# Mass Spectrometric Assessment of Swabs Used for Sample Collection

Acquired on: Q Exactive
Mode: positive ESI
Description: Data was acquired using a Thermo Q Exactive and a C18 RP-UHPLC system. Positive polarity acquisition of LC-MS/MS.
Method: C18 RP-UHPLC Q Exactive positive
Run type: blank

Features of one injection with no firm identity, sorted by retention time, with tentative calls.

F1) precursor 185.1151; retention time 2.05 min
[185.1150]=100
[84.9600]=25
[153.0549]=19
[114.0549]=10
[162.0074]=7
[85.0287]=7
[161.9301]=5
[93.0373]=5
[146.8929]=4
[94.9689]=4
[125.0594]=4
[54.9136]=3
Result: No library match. Formula: undetermined.

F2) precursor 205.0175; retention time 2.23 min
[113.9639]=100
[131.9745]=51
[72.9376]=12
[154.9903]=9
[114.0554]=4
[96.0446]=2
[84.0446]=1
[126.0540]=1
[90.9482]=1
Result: Reads as inorganic or metal-containing ion. Estimated probability 0.80.

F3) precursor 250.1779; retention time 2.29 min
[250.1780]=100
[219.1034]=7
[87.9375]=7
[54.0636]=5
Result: Ion formula C13H25NNaO2+; adduct and structure open. Another ion of the same compound would help confirm this.
